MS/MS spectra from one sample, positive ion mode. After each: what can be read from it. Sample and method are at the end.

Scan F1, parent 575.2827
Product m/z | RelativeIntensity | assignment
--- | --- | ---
57.071 | 12 | C4H9+
67.055 | 11 | C5H7+
69.071 | 9 | C5H9+
71.086 | 8 | C5H11+
81.070 | 14 | C6H9+
83.086 | 10 | C6H11+
85.102 | 6 | C6H13+
95.086 | 19 | C7H11+
97.102 | 7 | C7H13+
107.086 | 4 | C8H11+
109.101 | 9 | C8H13+
111.117 | 4 | C8H15+
121.101 | 5 | C9H13+
123.117 | 6 | C9H15+
355.172 | 100 | C16H28NaO7+
575.283 | 24 | C29H44NaO10+ precursor
Best ion formula, uncertain: C29H44NaO10+. Eluted at 7.3 min.

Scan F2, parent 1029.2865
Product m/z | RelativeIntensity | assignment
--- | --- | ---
247.060 | 31 | C13H11O5+
273.076 | 63 | C15H13O5+
299.055 | 10 | C16H11O6+
395.076 | 19 | C21H15O8+
413.086 | 100 | C21H17O9+
431.098 | 35 | C21H19O10+
439.102 | 14 | C23H19O9+
515.094 | 12 | 
531.092 | 20 | 
533.109 | 39 | 
549.102 | 24 | 
567.110 | 10 | 
667.145 | 13 | C36H27O13+
685.155 | 48 | C36H29O14+
703.167 | 30 | C36H31O15+
829.208 | 10 | C35H41O23+
847.208 | 13 | C42H39O19+
865.217 | 14 | C42H41O20+
Best ion formula, uncertain: C48H53O25+. Eluted at 4.7 min.

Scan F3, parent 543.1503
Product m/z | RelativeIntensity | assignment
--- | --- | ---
131.049 | 10 | C9H7O+
137.060 | 6 | C8H9O2+
163.039 | 7 | C9H7O3+
163.075 | 47 | C10H11O2+
164.083 | 100 | C10H12O2+•
166.089 | 4 | 
187.040 | 5 | C11H7O3+
188.047 | 6 | 
201.055 | 11 | C12H9O3+
207.858 | 4 | 
236.172 | 5 | 
265.085 | 13 | C17H13O3+
307.095 | 7 | C19H15O4+
325.107 | 84 | C19H17O5+
404.372 | 5 | 
506.949 | 5 | 
527.352 | 5 | 
534.894 | 5 | 
The ion is C27H27O12+. A better scan would help confirm this. Eluted at 6.5 min.

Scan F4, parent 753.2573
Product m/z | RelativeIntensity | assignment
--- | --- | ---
53.016 | 3 | 
112.001 | 3 | 
113.021 | 3 | C3H6NaO3+
185.043 | 4 | C6H10NaO5+
185.057 | 12 | C10H10NaO2+
201.037 | 8 | C6H10NaO6+
203.052 | 4 | C6H12NaO6+
225.950 | 4 | 
232.070 | 23 | C11H13NaO4+•
239.052 | 3 | C9H12NaO6+
311.019 | 4 | 
344.701 | 3 | 
365.120 | 61 | C16H22NaO8+
411.180 | 3 | 
538.099 | 4 | 
753.256 | 100 | C33H46NaO18+ precursor
Best ion formula, uncertain: C33H46NaO18+. Eluted at 3.9 min.

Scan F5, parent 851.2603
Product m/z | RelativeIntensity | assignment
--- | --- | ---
329.065 | 97 | C17H13O7+
331.081 | 100 | C17H15O7+
336.190 | 5 | 
336.228 | 9 | 
491.123 | 17 | C16H27O17+
549.201 | 4 | C20H37O17+
689.728 | 4 | 
Likely formula C39H46O21 ([M+H]+, ion C39H47O21+). Eluted at 4.6 min.

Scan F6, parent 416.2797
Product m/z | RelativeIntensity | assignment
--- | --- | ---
69.071 | 20 | C5H9+
81.070 | 8 | C6H9+
109.102 | 6 | C8H13+
145.101 | 9 | C11H13+
157.101 | 9 | C12H13+
187.148 | 7 | C14H19+
188.091 | 7 | C8H14NO4+
201.164 | 8 | C15H21+
213.164 | 7 | C16H21+
224.092 | 13 | C11H14NO4+
269.225 | 20 | C20H29+
278.138 | 6 | C15H20NO4+
280.153 | 6 | 
292.154 | 7 | C16H22NO4+
293.162 | 6 | C16H23NO4+•
346.201 | 6 | C20H28NO4+ loss of C5H10
348.216 | 5 | C20H30NO4+ loss of C5H8
416.279 | 100 | C25H38NO4+ precursor
[M+H]+ of C25H37NO4; best candidate, uncertain: CC(C=CC1=C(C)CCCC1(C)C)=CC=CC(C)=CCNC(CCC(=O)O)C(=O)O. Eluted at 6.7 min.
Candidates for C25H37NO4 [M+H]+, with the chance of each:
  65% CC(C=CC1=C(C)CCCC1(C)C)=CC=CC(C)=CCNC(CCC(=O)O)C(=O)O
  35% other

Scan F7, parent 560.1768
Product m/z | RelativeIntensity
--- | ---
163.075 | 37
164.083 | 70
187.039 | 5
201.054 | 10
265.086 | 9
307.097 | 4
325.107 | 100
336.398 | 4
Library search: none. Ranked ion formulas (unconfirmed): C27H30NO12+, score 0.85. Assuming C27H30NO12+: main product ions: 325.107 C19H17O5+, 307.097 C19H15O4+, 265.086 C17H13O3+, 201.054 C12H9O3+, 187.039 C11H7O3+, 163.075 C10H11O2+. Eluted at 6.5 min.

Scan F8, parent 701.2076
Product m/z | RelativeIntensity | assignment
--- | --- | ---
61.978 | 7 | 
77.930 | 7 | 
82.011 | 6 | 
114.080 | 7 | 
133.172 | 7 | 
336.215 | 16 | 
355.082 | 100 | C19H15O7+
374.741 | 9 | 
521.146 | 17 | C19H30NaO15+
539.152 | 28 | C26H28NaO11+
Best ion formula, uncertain: C32H38NaO16+. Another ion of the same compound would help confirm this. Eluted at 4.6 min.

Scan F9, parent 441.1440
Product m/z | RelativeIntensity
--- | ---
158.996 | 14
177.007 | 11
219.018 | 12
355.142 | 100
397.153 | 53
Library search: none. Ranked ion formulas (unconfirmed): C18H25N4O7S+, score 0.19. Mass differences fit CO2 to 397.153, C3H2O3 to 355.142. Eluted at 6.2 min.

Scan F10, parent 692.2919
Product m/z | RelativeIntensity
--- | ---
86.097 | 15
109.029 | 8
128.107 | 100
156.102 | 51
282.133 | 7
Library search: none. Ranked ion formulas (unconfirmed): C34H46NO14+, score 0.60. Assuming C34H46NO14+: main product ions: 282.133 C14H20NO5+, 156.102 C8H14NO2+, 109.029 C6H5O2+. Eluted at 5.4 min.

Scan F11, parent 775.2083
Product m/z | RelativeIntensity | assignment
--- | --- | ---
188.908 | 4 | 
329.067 | 5 | C17H13O7+
331.081 | 100 | C17H15O7+
336.296 | 10 | 
336.355 | 6 | 
344.149 | 4 | 
347.326 | 5 | 
527.157 | 14 | C27H27O11+
745.889 | 8 | 
[M+H]+ of C36H38O19; probably COc1cc(C(O)C(CO)Oc2c(OC)cc(-c3cc(=O)c4c(O)cc(OC5OC(COC(=O)CC(=O)O)C(O)C(O)C5O)cc4o3)cc2OC)ccc1O or a near isomer. Eluted at 5.4 min.
Candidates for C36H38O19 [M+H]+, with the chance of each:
  46% COc1cc(C(O)C(CO)Oc2c(OC)cc(-c3cc(=O)c4c(O)cc(OC5OC(COC(=O)CC(=O)O)C(O)C(O)C5O)cc4o3)cc2OC)ccc1O
  54% other

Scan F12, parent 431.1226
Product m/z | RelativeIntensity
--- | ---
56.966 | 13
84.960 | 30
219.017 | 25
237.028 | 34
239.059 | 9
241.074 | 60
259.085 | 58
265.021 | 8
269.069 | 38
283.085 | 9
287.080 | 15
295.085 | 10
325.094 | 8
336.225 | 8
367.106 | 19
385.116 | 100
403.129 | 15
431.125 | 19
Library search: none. Ranked ion formulas (unconfirmed): C16H23N4O8S+, score 0.21. Mass differences fit CO to 403.129, CH2O2 to 385.116, CH2O2 + H2O to 367.106, C6H10O5 to 269.069. Eluted at 4.3 min.

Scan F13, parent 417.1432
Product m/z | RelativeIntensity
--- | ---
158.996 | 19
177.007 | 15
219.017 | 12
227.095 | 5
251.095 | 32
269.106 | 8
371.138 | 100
Reads as metal adduct ion. Eluted at 4.4 min.

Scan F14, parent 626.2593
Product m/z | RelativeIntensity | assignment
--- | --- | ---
93.035 | 7 | 
106.041 | 5 | 
121.065 | 6 | C8H9O+
147.044 | 11 | C9H7O2+
149.060 | 23 | C9H9O2+
153.091 | 10 | C9H13O2+
177.054 | 28 | C10H9O3+
181.086 | 25 | C10H13O3+
209.081 | 100 | C11H13O4+
369.132 | 11 | C21H21O6+
401.160 | 5 | C22H25O7+
Best ion formula, uncertain: C33H40NO11+. Eluted at 5.1 min.

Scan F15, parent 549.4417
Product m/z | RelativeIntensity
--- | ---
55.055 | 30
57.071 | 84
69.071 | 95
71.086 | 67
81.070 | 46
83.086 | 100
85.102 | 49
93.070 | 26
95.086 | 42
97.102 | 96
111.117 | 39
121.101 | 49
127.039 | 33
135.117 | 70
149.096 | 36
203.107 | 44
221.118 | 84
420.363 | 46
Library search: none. No formula scored well. By mass alone: 149.096 C10H13O+, 135.117 C10H15+, 127.039 C6H7O3+, 121.101 C9H13+, 111.117 C8H15+, 97.102 C7H13+, 95.086 C7H11+, 93.070 C7H9+, 85.102 C6H13+, 83.086 C6H11+, 81.070 C6H9+, 71.086 C5H11+, 69.071 C5H9+, 57.071 C4H9+, 55.055 C4H7+. Eluted at 7.2 min.

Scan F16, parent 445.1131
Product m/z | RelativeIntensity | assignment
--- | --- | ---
301.070 | 8 | C16H13O6+
313.070 | 61 | C17H13O6+
325.069 | 9 | 
327.087 | 8 | C18H15O6+
329.066 | 14 | C17H13O7+
337.070 | 13 | C19H13O6+
339.086 | 6 | C19H15O6+
341.065 | 10 | C18H13O7+
343.081 | 58 | C18H15O7+
353.102 | 15 | C20H17O6+ loss of C2H4O4
355.081 | 14 | C19H15O7+ loss of C3H6O3
365.065 | 8 | C20H13O7+ loss of C2H8O3
381.096 | 31 | C21H17O7+ loss of CH2O2 + H2O
383.076 | 100 | C20H15O8+ loss of C2H6O2
399.105 | 8 | 
409.091 | 38 | C22H17O8+ loss of 2 H2O
427.102 | 68 | C22H19O9+ loss of H2O
445.113 | 6 | C22H21O10+ precursor
Likely formula C22H20O10 ([M+H]+, ion C22H21O10+). Class: Flavonoids. Eluted at 5.1 min.

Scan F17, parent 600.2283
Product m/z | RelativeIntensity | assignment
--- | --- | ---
64.076 | 4 | 
177.055 | 100 | C10H9O3+
207.066 | 23 | C11H11O4+
249.112 | 17 | C14H17O4+
267.815 | 4 | 
336.214 | 9 | 
336.249 | 7 | 
336.327 | 5 | 
339.106 | 6 | 
351.107 | 6 | C17H19O8+
503.581 | 5 | 
Best ion formula, uncertain: C27H38NO14+. Eluted at 4.5 min.

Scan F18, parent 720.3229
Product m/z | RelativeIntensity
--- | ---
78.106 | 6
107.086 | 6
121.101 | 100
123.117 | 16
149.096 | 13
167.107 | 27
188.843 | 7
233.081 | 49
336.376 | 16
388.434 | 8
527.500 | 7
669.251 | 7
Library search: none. Ranked ion formulas (unconfirmed): C36H50NO14+, score 0.49. By mass alone: 123.117 C9H15+, 121.101 C9H13+, 107.086 C8H11+. Eluted at 5.7 min.

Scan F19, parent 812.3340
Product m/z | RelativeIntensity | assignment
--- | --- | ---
62.963 | 5 | 
87.117 | 4 | C6H15+
133.065 | 10 | C9H9O+
149.059 | 7 | C9H9O2+
161.060 | 100 | C10H9O2+
177.054 | 8 | C10H9O3+
181.086 | 16 | C10H13O3+
183.065 | 13 | C9H11O4+
191.070 | 13 | C11H11O3+
193.086 | 92 | C11H13O3+
209.081 | 48 | C11H13O4+
336.211 | 10 | 
336.248 | 10 | 
338.812 | 5 | 
357.133 | 13 | C20H21O6+
519.187 | 12 | C26H31O11+
745.694 | 6 | 
Likely formula C38H50O18 ([M+NH4]+, ion C38H54NO18+). Eluted at 4.6 min.

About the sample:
Organism or sample type: Cymbopogon citratus
MS platform: Orbitrap Fusion
Study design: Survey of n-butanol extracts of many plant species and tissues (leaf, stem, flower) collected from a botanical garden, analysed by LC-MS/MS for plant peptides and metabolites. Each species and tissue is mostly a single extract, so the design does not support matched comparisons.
Setting: botanical garden, adult live plants
Material: leaf
Study: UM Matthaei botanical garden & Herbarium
Tags: Plant peptides
